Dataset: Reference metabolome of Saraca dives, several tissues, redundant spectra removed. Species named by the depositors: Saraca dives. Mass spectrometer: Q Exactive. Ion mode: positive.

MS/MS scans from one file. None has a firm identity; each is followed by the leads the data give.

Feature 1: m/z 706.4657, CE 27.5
mz[60.082]=5 <C3H10N+>
mz[86.097]=31 <C5H12N+>
mz[125.000]=21 <C2H6O4P+>
mz[184.074]=100 <C5H15NO4P+>
mz[706.467]=6 <C36H69NO10P+ (precursor)>
What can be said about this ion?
The ion is C36H69NO10P+. Class: Glycerophospholipids.

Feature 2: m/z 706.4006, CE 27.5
mz[55.055]=16 <C4H7+>
mz[57.034]=8 <C3H5O+>
mz[67.055]=49 <C5H7+>
mz[69.071]=11 <C5H9+>
mz[71.050]=23 <C4H7O+>
mz[79.055]=33 <C6H7+>
mz[81.034]=9 <C5H5O+>
mz[81.071]=75 <C6H9+>
mz[83.050]=9 <C5H7O+>
mz[83.086]=14 <C6H11+>
mz[91.055]=29 <C7H7+>
mz[93.071]=50 <C7H9+>
mz[95.050]=8 <C6H7O+>
mz[95.086]=38 <C7H11+>
mz[97.065]=8 <C6H9O+>
mz[105.070]=17 <C8H9+>
mz[107.086]=36 <C8H11+>
mz[109.102]=13 <C8H13+>
mz[117.070]=10 <C9H9+>
mz[119.086]=12 <C9H11+>
mz[121.065]=9 <C8H9O+>
mz[121.102]=14 <C9H13+>
mz[123.117]=10 <C9H15+>
mz[133.101]=18 <C10H13+>
mz[135.117]=54 <C10H15+>
mz[145.101]=26 <C11H13+>
mz[151.112]=9 <C10H15O+>
mz[163.112]=65 <C11H15O+>
mz[181.122]=12 <C11H17O2+>
mz[227.128]=65 <C12H19O4+>
mz[283.154]=26 <C15H23O5+>
mz[301.201]=23 <C16H29O5+>
mz[451.269]=74 <C25H39O7+>
mz[465.285]=16 <C26H41O7+>
mz[477.285]=100
mz[509.312]=66 <C28H45O8+>
Which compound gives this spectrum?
The ion is C34H60NO14+.

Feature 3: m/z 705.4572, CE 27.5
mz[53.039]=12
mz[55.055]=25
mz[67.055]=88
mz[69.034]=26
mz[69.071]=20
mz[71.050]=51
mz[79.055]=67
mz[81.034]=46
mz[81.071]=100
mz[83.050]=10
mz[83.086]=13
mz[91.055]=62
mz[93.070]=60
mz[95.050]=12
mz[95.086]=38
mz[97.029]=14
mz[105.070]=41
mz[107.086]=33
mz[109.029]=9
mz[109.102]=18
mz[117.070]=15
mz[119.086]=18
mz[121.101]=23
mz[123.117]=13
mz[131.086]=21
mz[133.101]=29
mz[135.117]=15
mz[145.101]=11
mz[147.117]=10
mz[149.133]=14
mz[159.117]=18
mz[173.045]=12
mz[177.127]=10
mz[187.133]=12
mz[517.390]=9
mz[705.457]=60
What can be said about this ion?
Fragments with one fitting formula: 173.045 C7H9O5+, 159.117 C12H15+, 149.133 C11H17+, 147.117 C11H15+, 145.101 C11H13+, 135.117 C10H15+, 133.101 C10H13+, 131.086 C10H11+, 123.117 C9H15+, 121.101 C9H13+, 119.086 C9H11+, 117.070 C9H9+, 109.102 C8H13+, 107.086 C8H11+, 105.070 C8H9+, 97.029 C5H5O2+, 95.086 C7H11+, 95.050 C6H7O+, 93.070 C7H9+, 91.055 C7H7+, 83.086 C6H11+. Possible markers: 91.055 (benzyl or tropylium).

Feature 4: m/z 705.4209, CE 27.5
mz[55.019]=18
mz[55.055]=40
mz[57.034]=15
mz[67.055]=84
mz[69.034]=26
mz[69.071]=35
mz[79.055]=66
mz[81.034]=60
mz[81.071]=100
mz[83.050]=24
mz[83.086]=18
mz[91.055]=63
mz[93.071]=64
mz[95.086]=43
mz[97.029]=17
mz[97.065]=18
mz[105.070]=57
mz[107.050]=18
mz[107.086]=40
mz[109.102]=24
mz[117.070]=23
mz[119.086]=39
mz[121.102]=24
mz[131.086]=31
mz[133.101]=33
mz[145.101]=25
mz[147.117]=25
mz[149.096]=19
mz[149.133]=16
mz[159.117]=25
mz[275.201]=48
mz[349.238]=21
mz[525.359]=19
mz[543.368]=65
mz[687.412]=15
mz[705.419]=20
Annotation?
Neutral losses: H2O to 687.412, C6H10O5 to 543.368, C6H12O6 to 525.359. Fragments with one fitting formula: 159.117 C12H15+, 149.133 C11H17+, 149.096 C10H13O+, 147.117 C11H15+, 145.101 C11H13+, 133.101 C10H13+, 131.086 C10H11+, 121.102 C9H13+, 119.086 C9H11+, 117.070 C9H9+, 109.102 C8H13+, 107.086 C8H11+, 107.050 C7H7O+, 105.070 C8H9+, 97.065 C6H9O+, 97.029 C5H5O2+, 95.086 C7H11+, 93.071 C7H9+.

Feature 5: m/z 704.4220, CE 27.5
mz[53.039]=5 <C4H5+>
mz[55.055]=11 <C4H7+>
mz[57.034]=5 <C3H5O+>
mz[67.055]=40 <C5H7+>
mz[69.071]=6 <C5H9+>
mz[71.050]=14 <C4H7O+>
mz[79.055]=33 <C6H7+>
mz[81.034]=8 <C5H5O+>
mz[81.071]=49 <C6H9+>
mz[83.050]=8 <C5H7O+>
mz[83.086]=6 <C6H11+>
mz[91.055]=26 <C7H7+>
mz[93.070]=30 <C7H9+>
mz[95.050]=8 <C6H7O+>
mz[95.086]=14 <C7H11+>
mz[97.065]=4 <C6H9O+>
mz[105.070]=19 <C8H9+>
mz[107.086]=13 <C8H11+>
mz[117.070]=6 <C9H9+>
mz[119.086]=10 <C9H11+>
mz[121.102]=6 <C9H13+>
mz[123.117]=6 <C9H15+>
mz[129.070]=6 <C10H9+>
mz[133.101]=11 <C10H13+>
mz[143.085]=5 <C11H11+>
mz[145.101]=5 <C11H13+>
mz[147.117]=14 <C11H15+>
mz[171.117]=11 <C13H15+>
mz[207.139]=8 <C13H19O2+>
mz[269.176]=5 <C15H25O4+>
mz[281.175]=12 <C16H25O4+>
mz[301.201]=9 <C16H29O5+>
mz[449.290]=28 <C26H41O6+>
mz[463.304]=5
mz[475.306]=100
mz[507.331]=18 <C29H47O7+>
Annotation?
The ion is C35H62NO13+.

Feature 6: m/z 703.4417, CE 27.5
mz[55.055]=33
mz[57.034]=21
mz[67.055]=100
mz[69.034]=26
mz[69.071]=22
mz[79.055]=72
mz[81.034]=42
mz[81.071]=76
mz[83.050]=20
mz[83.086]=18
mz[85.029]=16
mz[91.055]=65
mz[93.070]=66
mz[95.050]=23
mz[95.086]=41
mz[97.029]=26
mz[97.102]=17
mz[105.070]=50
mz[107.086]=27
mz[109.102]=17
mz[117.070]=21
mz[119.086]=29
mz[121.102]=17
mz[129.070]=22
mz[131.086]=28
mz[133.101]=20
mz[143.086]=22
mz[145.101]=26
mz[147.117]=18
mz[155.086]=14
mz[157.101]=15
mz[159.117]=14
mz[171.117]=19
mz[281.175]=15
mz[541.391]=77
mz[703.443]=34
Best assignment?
Neutral losses: C6H10O5 to 541.391. Fragments with one fitting formula: 171.117 C13H15+, 159.117 C12H15+, 157.101 C12H13+, 155.086 C12H11+, 147.117 C11H15+, 145.101 C11H13+, 143.086 C11H11+, 133.101 C10H13+, 131.086 C10H11+, 129.070 C10H9+, 121.102 C9H13+, 119.086 C9H11+, 117.070 C9H9+, 109.102 C8H13+, 107.086 C8H11+, 105.070 C8H9+, 97.102 C7H13+, 97.029 C5H5O2+, 95.086 C7H11+, 93.070 C7H9+, 91.055 C7H7+. Possible markers: 91.055 (benzyl or tropylium).

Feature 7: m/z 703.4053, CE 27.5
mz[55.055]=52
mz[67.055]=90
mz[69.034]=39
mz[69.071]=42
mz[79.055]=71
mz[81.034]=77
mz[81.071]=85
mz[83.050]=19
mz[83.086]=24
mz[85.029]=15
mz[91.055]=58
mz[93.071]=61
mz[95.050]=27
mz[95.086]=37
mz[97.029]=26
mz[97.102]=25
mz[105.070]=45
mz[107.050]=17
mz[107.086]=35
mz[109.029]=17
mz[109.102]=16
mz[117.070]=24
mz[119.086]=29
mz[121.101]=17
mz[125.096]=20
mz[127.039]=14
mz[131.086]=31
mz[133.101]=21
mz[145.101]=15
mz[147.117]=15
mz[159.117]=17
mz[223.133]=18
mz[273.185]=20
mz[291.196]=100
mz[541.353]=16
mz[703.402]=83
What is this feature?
Neutral losses: C6H10O5 to 541.353. Fragments with one fitting formula: 159.117 C12H15+, 147.117 C11H15+, 145.101 C11H13+, 133.101 C10H13+, 131.086 C10H11+, 127.039 C6H7O3+, 125.096 C8H13O+, 121.101 C9H13+, 119.086 C9H11+, 117.070 C9H9+, 109.102 C8H13+, 109.029 C6H5O2+, 107.086 C8H11+, 107.050 C7H7O+, 105.070 C8H9+, 97.102 C7H13+, 97.029 C5H5O2+, 95.086 C7H11+, 95.050 C6H7O+, 93.071 C7H9+, 91.055 C7H7+, 85.029 C4H5O2+. Possible markers: 91.055 (benzyl or tropylium).

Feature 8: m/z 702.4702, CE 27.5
mz[60.082]=6 <C3H10N+>
mz[86.097]=32 <C5H12N+>
mz[125.000]=22 <C2H6O4P+>
mz[184.073]=100 <C5H15NO4P+>
mz[702.463]=7 <C37H69NO9P+ (precursor)>
Annotation?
Best ion formula, uncertain: C37H69NO9P+.

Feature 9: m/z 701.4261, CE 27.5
mz[55.055]=35 <C4H7+>
mz[57.034]=18 <C3H5O+>
mz[61.029]=20 <C2H5O2+>
mz[67.055]=67 <C5H7+>
mz[69.034]=37 <C4H5O+>
mz[69.071]=21 <C5H9+>
mz[79.055]=69 <C6H7+>
mz[81.034]=52 <C5H5O+>
mz[81.071]=67 <C6H9+>
mz[83.050]=20 <C5H7O+>
mz[85.029]=23 <C4H5O2+>
mz[91.055]=67 <C7H7+>
mz[93.070]=66 <C7H9+>
mz[95.086]=46 <C7H11+>
mz[97.029]=30 <C5H5O2+>
mz[105.070]=55 <C8H9+>
mz[107.086]=29 <C8H11+>
mz[117.070]=29 <C9H9+>
mz[119.086]=35 <C9H11+>
mz[129.070]=30 <C10H9+>
mz[131.086]=38 <C10H11+>
mz[133.101]=23 <C10H13+>
mz[143.086]=36 <C11H11+>
mz[145.101]=28 <C11H13+>
mz[147.117]=19 <C11H15+>
mz[155.086]=23 <C12H11+>
mz[157.101]=28 <C12H13+>
mz[159.117]=19 <C12H15+>
mz[169.101]=27 <C13H13+>
mz[171.117]=32 <C13H15+>
mz[183.117]=25 <C14H15+>
mz[195.117]=18 <C15H15+>
mz[197.133]=18 <C15H17+>
mz[447.327]=19 <C31H43O2+>
mz[539.374]=100 <C34H51O5+>
mz[701.426]=81 <C40H61O10+ (precursor)>
What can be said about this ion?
Best ion formula, uncertain: C40H61O10+.

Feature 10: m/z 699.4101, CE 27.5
mz[53.039]=19 <C4H5+>
mz[55.055]=33 <C4H7+>
mz[67.055]=90 <C5H7+>
mz[69.034]=26 <C4H5O+>
mz[69.071]=32 <C5H9+>
mz[79.055]=100 <C6H7+>
mz[81.034]=61 <C5H5O+>
mz[81.071]=82 <C6H9+>
mz[83.050]=18 <C5H7O+>
mz[91.055]=99 <C7H7+>
mz[93.070]=76 <C7H9+>
mz[95.050]=30 <C6H7O+>
mz[95.086]=47 <C7H11+>
mz[97.029]=20 <C5H5O2+>
mz[105.070]=76 <C8H9+>
mz[107.050]=18 <C7H7O+>
mz[107.086]=36 <C8H11+>
mz[109.102]=19 <C8H13+>
mz[117.070]=35 <C9H9+>
mz[119.086]=49 <C9H11+>
mz[121.101]=19 <C9H13+>
mz[129.070]=34 <C10H9+>
mz[131.086]=38 <C10H11+>
mz[133.101]=32 <C10H13+>
mz[143.085]=29 <C11H11+>
mz[145.101]=31 <C11H13+>
mz[147.117]=27 <C11H15+>
mz[155.086]=16 <C12H11+>
mz[157.101]=18 <C12H13+>
mz[159.117]=18 <C12H15+>
mz[171.117]=29 <C13H15+>
mz[207.138]=19 <C13H19O2+>
mz[275.201]=28 <C18H27O2+>
mz[281.175]=21 <C16H25O4+>
mz[537.360]=17 <C34H49O5+>
mz[699.409]=60 <C40H59O10+ (precursor)>
Best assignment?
Best ion formula, uncertain: C40H59O10+.

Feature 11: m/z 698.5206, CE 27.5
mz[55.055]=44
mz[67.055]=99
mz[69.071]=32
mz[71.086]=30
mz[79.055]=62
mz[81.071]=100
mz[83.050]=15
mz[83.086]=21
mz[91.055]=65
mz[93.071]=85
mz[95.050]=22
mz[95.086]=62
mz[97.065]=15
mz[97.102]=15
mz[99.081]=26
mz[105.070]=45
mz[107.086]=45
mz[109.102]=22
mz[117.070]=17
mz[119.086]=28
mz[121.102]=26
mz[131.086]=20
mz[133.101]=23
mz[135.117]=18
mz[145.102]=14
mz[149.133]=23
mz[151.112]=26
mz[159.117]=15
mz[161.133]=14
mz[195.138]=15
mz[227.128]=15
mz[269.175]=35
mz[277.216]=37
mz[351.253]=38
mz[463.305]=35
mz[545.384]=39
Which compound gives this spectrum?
Fragments with one fitting formula: 161.133 C12H17+, 159.117 C12H15+, 151.112 C10H15O+, 149.133 C11H17+, 145.102 C11H13+, 135.117 C10H15+, 133.101 C10H13+, 131.086 C10H11+, 121.102 C9H13+, 119.086 C9H11+, 117.070 C9H9+, 109.102 C8H13+, 107.086 C8H11+, 105.070 C8H9+, 99.081 C6H11O+, 97.102 C7H13+, 97.065 C6H9O+, 95.086 C7H11+, 95.050 C6H7O+, 93.071 C7H9+, 91.055 C7H7+, 83.086 C6H11+, 83.050 C5H7O+. Possible markers: 91.055 (benzyl or tropylium).

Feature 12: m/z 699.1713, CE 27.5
mz[68.998]=6 <C3HO2+>
mz[121.029]=27 <C7H5O2+>
mz[123.044]=76 <C7H7O2+>
mz[127.039]=100 <C6H7O3+>
mz[135.044]=34 <C8H7O2+>
mz[139.039]=42 <C7H7O3+>
mz[147.044]=6 <C9H7O2+>
mz[149.023]=5 <C8H5O3+>
mz[151.039]=12 <C8H7O3+>
mz[163.039]=37 <C9H7O3+>
mz[167.034]=8 <C8H7O4+>
mz[175.039]=5 <C10H7O3+>
mz[179.034]=4 <C9H7O4+>
mz[187.039]=5 <C11H7O3+>
mz[191.034]=11 <C10H7O4+>
mz[201.055]=8 <C12H9O3+>
mz[203.034]=12 <C11H7O4+>
mz[229.050]=6 <C13H9O4+>
mz[233.045]=6 <C12H9O5+>
mz[243.065]=5 <C14H11O4+>
mz[245.045]=8 <C13H9O5+>
mz[247.060]=20 <C13H11O5+>
mz[257.045]=8 <C14H9O5+>
mz[259.060]=7 <C14H11O5+>
mz[269.045]=7 <C15H9O5+>
mz[271.060]=20 <C15H11O5+>
mz[273.075]=4
mz[275.055]=15 <C14H11O6+>
mz[283.061]=8 <C16H11O5+>
mz[287.055]=26 <C15H11O6+>
mz[289.071]=9 <C15H13O6+>
mz[301.071]=12 <C16H13O6+>
mz[409.092]=23 <C22H17O8+>
Which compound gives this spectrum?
[M+H]+ of C37H30O14; a weak lead is O=C(OC1Cc2c(O)cc(O)c(C3c4c(O)cc(O)cc4OC(c4ccc(O)c(O)c4)C3O)c2OC1c1ccc(O)c(O)c1)c1ccc(O)cc1 or something close to it. Class: Flavonoids.

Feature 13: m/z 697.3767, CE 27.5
mz[55.055]=2 <C4H7+>
mz[57.034]=2 <C3H5O+>
mz[61.029]=4 <C2H5O2+>
mz[67.055]=8 <C5H7+>
mz[69.034]=2 <C4H5O+>
mz[69.071]=1 <C5H9+>
mz[71.050]=4 <C4H7O+>
mz[73.029]=3 <C3H5O2+>
mz[79.055]=3 <C6H7+>
mz[81.034]=2 <C5H5O+>
mz[81.071]=8 <C6H9+>
mz[83.086]=1 <C6H11+>
mz[85.029]=6 <C4H5O2+>
mz[91.040]=3 <C3H7O3+>
mz[91.055]=3 <C7H7+>
mz[93.070]=5 <C7H9+>
mz[95.086]=2 <C7H11+>
mz[97.029]=4 <C5H5O2+>
mz[101.024]=2 <C4H5O3+>
mz[105.070]=2 <C8H9+>
mz[107.086]=3 <C8H11+>
mz[109.029]=1 <C6H5O2+>
mz[109.101]=3 <C8H13+>
mz[121.102]=2 <C9H13+>
mz[127.040]=2 <C6H7O3+>
mz[133.102]=2 <C10H13+>
mz[149.133]=2 <C11H17+>
mz[151.112]=1 <C10H15O+>
mz[159.117]=2 <C12H15+>
mz[235.132]=1
mz[243.084]=3 <C9H16NaO6+>
mz[453.210]=8 <C21H34NaO9+>
mz[485.237]=8 <C22H38NaO10+>
mz[567.313]=2
mz[625.320]=9 <C30H50NaO12+>
mz[697.377]=100 <C34H58NaO13+ (precursor)>
Identity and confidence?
Best ion formula, uncertain: C34H58NaO13+.

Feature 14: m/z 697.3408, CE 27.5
mz[55.055]=1 <C4H7+>
mz[57.034]=2 <C3H5O+>
mz[61.029]=4 <C2H5O2+>
mz[67.055]=3 <C5H7+>
mz[69.034]=2 <C4H5O+>
mz[73.029]=3 <C3H5O2+>
mz[79.055]=2 <C6H7+>
mz[81.034]=6 <C5H5O+>
mz[81.071]=3 <C6H9+>
mz[83.050]=1 <C5H7O+>
mz[83.086]=2 <C6H11+>
mz[85.029]=6 <C4H5O2+>
mz[91.040]=2 <C3H7O3+>
mz[91.055]=3 <C7H7+>
mz[93.070]=2 <C7H9+>
mz[95.050]=2 <C6H7O+>
mz[97.029]=3 <C5H5O2+>
mz[101.024]=2 <C4H5O3+>
mz[105.070]=2 <C8H9+>
mz[107.086]=2 <C8H11+>
mz[111.081]=1 <C7H11O+>
mz[119.086]=2 <C9H11+>
mz[121.101]=1 <C9H13+>
mz[127.039]=1 <C6H7O3+>
mz[129.070]=1 <C10H9+>
mz[131.086]=1 <C10H11+>
mz[133.101]=1 <C10H13+>
mz[147.117]=1 <C11H15+>
mz[157.101]=2 <C12H13+>
mz[175.112]=2 <C12H15O+>
mz[193.122]=3 <C12H17O2+>
mz[211.133]=2 <C12H19O3+>
mz[243.084]=3 <C9H16NaO6+>
mz[251.126]=4 <C12H20NaO4+>
mz[469.205]=14 <C21H34NaO10+>
mz[697.340]=100 <C33H54NaO14+ (precursor)>
Best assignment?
Tentatively the lipid MGDG 24:4;O4 (C33H54O14, [M+Na]+).

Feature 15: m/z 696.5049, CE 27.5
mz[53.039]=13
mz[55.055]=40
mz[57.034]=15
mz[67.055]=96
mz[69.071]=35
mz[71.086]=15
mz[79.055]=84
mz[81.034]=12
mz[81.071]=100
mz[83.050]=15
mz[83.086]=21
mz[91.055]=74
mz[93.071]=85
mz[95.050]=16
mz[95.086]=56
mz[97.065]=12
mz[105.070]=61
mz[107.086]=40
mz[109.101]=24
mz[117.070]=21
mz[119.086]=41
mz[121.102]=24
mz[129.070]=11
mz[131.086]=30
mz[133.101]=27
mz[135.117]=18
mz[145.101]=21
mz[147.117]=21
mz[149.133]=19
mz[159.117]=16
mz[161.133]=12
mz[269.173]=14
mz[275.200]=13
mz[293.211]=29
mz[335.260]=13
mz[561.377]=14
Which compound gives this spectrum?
Fragments with one fitting formula: 161.133 C12H17+, 159.117 C12H15+, 149.133 C11H17+, 147.117 C11H15+, 145.101 C11H13+, 135.117 C10H15+, 133.101 C10H13+, 131.086 C10H11+, 129.070 C10H9+, 121.102 C9H13+, 119.086 C9H11+, 117.070 C9H9+, 109.101 C8H13+, 107.086 C8H11+, 105.070 C8H9+, 97.065 C6H9O+, 95.086 C7H11+, 95.050 C6H7O+, 93.071 C7H9+, 91.055 C7H7+. Possible markers: 91.055 (benzyl or tropylium).
